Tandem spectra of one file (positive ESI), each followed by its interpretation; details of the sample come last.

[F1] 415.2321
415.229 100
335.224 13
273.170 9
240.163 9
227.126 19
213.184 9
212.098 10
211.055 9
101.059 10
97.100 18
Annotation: Ion formula C21H35O8+; adduct and structure open. This scan alone may not settle the call. Elutes at 260 s.

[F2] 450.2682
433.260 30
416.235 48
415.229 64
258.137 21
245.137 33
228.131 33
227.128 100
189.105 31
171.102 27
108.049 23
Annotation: Ion formula C21H40NO9+; adduct and structure open. This scan alone may not settle the call. Elutes at 262 s.

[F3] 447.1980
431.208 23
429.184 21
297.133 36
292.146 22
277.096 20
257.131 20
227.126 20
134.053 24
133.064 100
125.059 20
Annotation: Ion formula probably C24H31O8+. This scan alone may not settle the call. Some main peaks are unassigned, so the spectrum may be mixed. Elutes at 264 s.

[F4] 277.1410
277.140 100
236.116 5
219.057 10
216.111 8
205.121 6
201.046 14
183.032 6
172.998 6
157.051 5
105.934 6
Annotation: Ion formula probably C14H22NaO4+. Another ion of the same compound would help confirm this. Elutes at 268 s.

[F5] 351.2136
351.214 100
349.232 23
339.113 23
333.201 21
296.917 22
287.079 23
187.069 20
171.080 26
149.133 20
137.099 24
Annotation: Ion formula probably C20H31O5+. This scan alone may not settle the call. Some main peaks are unassigned, so the spectrum may be mixed. Elutes at 269 s.

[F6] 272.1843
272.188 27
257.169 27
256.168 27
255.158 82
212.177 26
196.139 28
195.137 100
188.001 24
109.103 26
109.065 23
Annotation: Ion formula probably C14H26NO4+. This scan alone may not settle the call. Elutes at 269 s.

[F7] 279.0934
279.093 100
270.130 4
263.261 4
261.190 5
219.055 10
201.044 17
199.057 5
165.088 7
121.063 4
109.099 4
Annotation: Ion formula probably C18H16OP+. Elutes at 270 s.

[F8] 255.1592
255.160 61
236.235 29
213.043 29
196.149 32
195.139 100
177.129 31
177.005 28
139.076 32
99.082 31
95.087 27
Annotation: Ion formula probably C14H23O4+. This scan alone may not settle the call. Some main peaks are unassigned, so the spectrum may be mixed. Elutes at 270 s.

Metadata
Organism listed for the study: Homo sapiens
Acquired on: maXis
Run details: method: reverse phase C18, positive ESI, Maxis Impact II; material: shirt swab; time: Week 8
Dataset: Lululemon clothes study
